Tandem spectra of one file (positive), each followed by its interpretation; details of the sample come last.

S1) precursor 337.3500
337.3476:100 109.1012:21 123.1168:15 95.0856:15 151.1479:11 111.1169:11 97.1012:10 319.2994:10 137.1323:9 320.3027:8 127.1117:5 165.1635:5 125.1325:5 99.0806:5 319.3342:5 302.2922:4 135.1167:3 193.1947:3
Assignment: Fragments with one fitting formula: 137.1323 C10H17+, 135.1167 C10H15+, 125.1325 C9H17+, 123.1168 C9H15+, 111.1169 C8H15+, 109.1012 C8H13+, 97.1012 C7H13+, 95.0856 C7H11+. Formula: undetermined. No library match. RT 35.1 min.

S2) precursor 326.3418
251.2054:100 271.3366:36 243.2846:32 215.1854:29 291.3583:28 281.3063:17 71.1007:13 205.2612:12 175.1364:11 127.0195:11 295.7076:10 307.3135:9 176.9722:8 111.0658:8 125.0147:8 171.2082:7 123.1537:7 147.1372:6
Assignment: Fragments with one fitting formula: 111.0658 C4H7N4+. Formula: undetermined. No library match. RT 36.5 min.

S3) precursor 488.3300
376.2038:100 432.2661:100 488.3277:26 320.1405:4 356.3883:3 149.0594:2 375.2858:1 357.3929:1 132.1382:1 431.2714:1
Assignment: C29H47NO3P+; most likely C29H46NO3P as [M+H]+. No structure assigned. Class: Benzene and substituted derivatives. RT 37.5 min.
Possible structures for C29H46NO3P [M+H]+ (probability): CC(C)(C)c1cc(Nc2cc(C(C)(C)C)cc(C(C)(C)C)c2OP(C)(=O)O)cc(C(C)(C)C)c1: 0.10; something else: 0.90
Fragment ions: 488.3277 C29H47NO3P+ (precursor); 432.2661 C25H39NO3P+ (loss of C4H8); 376.2038 C21H31NO3P+ (loss of C8H16); 320.1405 C17H23NO3P+ (loss of C12H24)

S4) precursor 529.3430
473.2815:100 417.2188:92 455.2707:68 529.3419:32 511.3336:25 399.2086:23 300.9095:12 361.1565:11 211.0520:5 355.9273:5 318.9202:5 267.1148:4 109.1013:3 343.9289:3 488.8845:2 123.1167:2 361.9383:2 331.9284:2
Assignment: Losses from the precursor: H2O to 511.3336, C4H8 to 473.2815. Ranked ion formulas (unconfirmed): C32H50O4P+ 0.41; C34H45N2O3+ 0.17; C31H49N2O3S+ 0.10. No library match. RT 37.6 min.

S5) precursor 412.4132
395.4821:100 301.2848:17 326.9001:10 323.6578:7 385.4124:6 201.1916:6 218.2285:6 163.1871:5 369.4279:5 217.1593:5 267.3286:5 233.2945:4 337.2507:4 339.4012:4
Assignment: Best ion formula, uncertain: C26H54NO2+. A better scan would help confirm this. Much of the strong signal is not assigned to this ion. RT 37.9 min.

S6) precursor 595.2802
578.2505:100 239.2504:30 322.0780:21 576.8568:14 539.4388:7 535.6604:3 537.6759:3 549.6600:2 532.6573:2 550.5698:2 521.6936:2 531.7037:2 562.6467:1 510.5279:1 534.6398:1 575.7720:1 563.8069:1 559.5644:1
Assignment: Ranked ion formulas (unconfirmed): C36H39N2O6+ 0.25; C33H40FN2O7+ 0.11; C28H43N4O8S+ 0.10. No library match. RT 39.1 min.

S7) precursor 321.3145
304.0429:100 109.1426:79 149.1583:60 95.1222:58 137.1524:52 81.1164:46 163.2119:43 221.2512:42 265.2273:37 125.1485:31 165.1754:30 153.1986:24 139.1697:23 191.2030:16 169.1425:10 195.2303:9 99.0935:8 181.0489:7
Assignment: Ion formula C22H41O+; adduct and structure open. A better scan would help confirm this. Much of the strong signal is not assigned to this ion. RT 39.3 min.

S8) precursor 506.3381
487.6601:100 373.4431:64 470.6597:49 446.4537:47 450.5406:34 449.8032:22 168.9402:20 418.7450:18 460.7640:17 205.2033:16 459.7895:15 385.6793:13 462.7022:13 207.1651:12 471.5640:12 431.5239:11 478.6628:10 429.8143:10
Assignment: Best ion formula, uncertain: C29H49NO4P+. Another ion of the same compound would help confirm this. RT 39.5 min.

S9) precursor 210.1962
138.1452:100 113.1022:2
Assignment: Ion formula C12H24N3+; adduct and structure open. A better scan would help confirm this. Much of the strong signal is not assigned to this ion. RT 39.7 min.

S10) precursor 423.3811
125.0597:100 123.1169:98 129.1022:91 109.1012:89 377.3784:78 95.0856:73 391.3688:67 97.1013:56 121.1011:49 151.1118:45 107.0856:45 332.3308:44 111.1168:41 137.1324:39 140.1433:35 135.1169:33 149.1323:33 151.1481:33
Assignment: Losses from the precursor: CH2O2 to 377.3784. Fragments with one fitting formula: 151.1481 C11H19+, 149.1323 C11H17+, 140.1433 C9H18N+, 137.1324 C10H17+, 135.1169 C10H15+, 123.1169 C9H15+, 121.1011 C9H13+, 111.1168 C8H15+, 109.1012 C8H13+, 107.0856 C8H11+, 97.1013 C7H13+, 95.0856 C7H11+. Formula: undetermined. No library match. RT 39.9 min.

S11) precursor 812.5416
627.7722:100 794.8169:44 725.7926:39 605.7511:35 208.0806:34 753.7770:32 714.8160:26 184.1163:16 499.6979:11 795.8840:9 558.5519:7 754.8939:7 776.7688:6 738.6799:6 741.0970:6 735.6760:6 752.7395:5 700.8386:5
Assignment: Best ion formula, uncertain: C44H79NO10P+. Much of the strong signal is not assigned to this ion. RT 43.1 min.

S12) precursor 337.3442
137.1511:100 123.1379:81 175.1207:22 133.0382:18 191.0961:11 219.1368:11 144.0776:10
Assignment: Ion formula C23H45O+; adduct and structure open. A better scan would help confirm this. Much of the strong signal is not assigned to this ion. RT 43.8 min.

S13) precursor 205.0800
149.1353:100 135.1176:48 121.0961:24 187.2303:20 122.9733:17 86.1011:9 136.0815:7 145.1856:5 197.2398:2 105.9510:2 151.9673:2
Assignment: Fragments with one fitting formula: 121.0961 C4H13N2O2+. Formula: undetermined. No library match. RT 43.8 min.

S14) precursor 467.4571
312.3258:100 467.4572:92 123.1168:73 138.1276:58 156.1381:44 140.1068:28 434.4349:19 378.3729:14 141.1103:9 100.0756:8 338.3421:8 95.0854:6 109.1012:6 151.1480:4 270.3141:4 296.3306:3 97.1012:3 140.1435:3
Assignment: C29H59N2O2+; most likely C29H58N2O2 as [M+H]+. No structure assigned. RT 46.0 min.
Possible structures for C29H58N2O2 [M+H]+ (probability): CCCCCCCCCCCCCCCCCCCC(=O)NC1CC(C)(C)N(O)C(C)(C)C1 (in silico): 0.20; something else: 0.80
Fragment ions: 467.4572 C29H59N2O2+ (precursor); 378.3729 C25H48NO+ (loss of C4H11NO); 338.3421 C22H44NO+ (loss of C7H15NO); 312.3258 C20H42NO+ (loss of C9H17NO); 156.1381 C9H18NO+; 151.1480 C11H19+; 140.1068 C8H14NO+; 138.1276 C9H16N+; 123.1168 C9H15+; 109.1012 C8H13+; 100.0756 C5H10NO+; 95.0854 C7H11+

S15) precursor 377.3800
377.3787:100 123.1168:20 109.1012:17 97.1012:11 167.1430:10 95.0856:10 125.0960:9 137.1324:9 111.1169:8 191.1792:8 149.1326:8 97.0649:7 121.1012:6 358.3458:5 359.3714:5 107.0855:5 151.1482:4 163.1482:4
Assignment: Best ion formula, uncertain: C26H49O+. RT 47.4 min.
Fragment ions: 377.3787 C26H49O+ (precursor); 191.1792 C14H23+ (loss of C12H26O); 167.1430 C11H19O+; 163.1482 C12H19+; 151.1482 C11H19+; 149.1326 C11H17+; 137.1324 C10H17+; 125.0960 C8H13O+; 123.1168 C9H15+; 121.1012 C9H13+; 111.1169 C8H15+; 109.1012 C8H13+; 107.0855 C8H11+; 97.1012 C7H13+; 97.0649 C6H9O+; 95.0856 C7H11+

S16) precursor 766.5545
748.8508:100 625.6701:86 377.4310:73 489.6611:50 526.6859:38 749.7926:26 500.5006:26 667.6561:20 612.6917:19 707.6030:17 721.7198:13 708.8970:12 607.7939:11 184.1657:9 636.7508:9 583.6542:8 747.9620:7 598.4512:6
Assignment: Best ion formula, uncertain: C40H81NO10P+. A better scan would help confirm this. Much of the strong signal is not assigned to this ion. RT 48.2 min.

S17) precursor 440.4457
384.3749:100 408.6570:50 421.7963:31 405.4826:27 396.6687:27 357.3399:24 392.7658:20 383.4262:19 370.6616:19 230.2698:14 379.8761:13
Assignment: Best ion formula, uncertain: C28H58NO2+. A better scan would help confirm this. Much of the strong signal is not assigned to this ion. RT 48.7 min.

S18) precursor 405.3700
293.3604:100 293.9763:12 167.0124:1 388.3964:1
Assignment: Best ion formula, uncertain: C25H50NaO2+. Much of the strong signal is not assigned to this ion. RT 49.1 min.

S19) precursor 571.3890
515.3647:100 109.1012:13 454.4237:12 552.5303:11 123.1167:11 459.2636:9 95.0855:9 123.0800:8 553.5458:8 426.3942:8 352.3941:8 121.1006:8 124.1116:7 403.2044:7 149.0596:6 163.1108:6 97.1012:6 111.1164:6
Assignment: Fragments with one fitting formula: 124.1116 C8H14N+, 123.1167 C9H15+, 121.1006 C9H13+, 111.1164 C8H15+, 109.1012 C8H13+, 97.1012 C7H13+, 95.0855 C7H11+. Formula: undetermined. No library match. RT 50.9 min.

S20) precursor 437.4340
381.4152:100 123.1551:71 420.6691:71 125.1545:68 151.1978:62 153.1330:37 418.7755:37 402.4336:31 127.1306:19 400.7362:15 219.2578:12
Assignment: Ion formula C29H57O2+; adduct and structure open. A better scan would help confirm this. Much of the strong signal is not assigned to this ion. RT 52.7 min.

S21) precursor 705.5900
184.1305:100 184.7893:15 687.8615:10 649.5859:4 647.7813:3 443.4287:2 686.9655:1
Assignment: Best ion formula, uncertain: C39H82N2O6P+. A better scan would help confirm this. Much of the strong signal is not assigned to this ion. RT 54.0 min.

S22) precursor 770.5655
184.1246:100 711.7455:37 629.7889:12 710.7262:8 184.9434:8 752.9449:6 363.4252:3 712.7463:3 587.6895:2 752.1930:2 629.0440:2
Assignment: Best ion formula, uncertain: C43H81NO8P+. RT 54.0 min.

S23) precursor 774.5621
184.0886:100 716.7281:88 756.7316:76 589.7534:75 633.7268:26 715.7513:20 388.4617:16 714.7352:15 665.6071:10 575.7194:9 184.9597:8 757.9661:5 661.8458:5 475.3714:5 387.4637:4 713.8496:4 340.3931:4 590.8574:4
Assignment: Likely the lipid PS 36:0 (C42H82NO10P, [M+H-H2O]+). Much of the strong signal is not assigned to this ion. RT 54.8 min.

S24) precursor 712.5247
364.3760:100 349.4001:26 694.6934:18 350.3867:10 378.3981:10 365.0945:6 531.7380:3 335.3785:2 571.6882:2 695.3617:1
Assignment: Ion formula C40H75NO7P+; adduct and structure open. A better scan would help confirm this. Much of the strong signal is not assigned to this ion. RT 56.8 min.

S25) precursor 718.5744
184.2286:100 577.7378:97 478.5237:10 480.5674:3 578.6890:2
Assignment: Best ion formula, uncertain: C40H81NO7P+. Much of the strong signal is not assigned to this ion. RT 57.6 min.

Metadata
Organism or sample type: Homo sapiens
Acquired on: LTQ Orbitrap Velos
Preparation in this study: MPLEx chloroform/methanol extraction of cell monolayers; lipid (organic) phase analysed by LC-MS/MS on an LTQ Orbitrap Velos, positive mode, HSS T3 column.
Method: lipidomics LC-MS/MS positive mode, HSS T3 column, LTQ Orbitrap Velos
Material: primary human airway epithelial cells
Time: 24 h
Treatment: icMERS-CoV infection
Title: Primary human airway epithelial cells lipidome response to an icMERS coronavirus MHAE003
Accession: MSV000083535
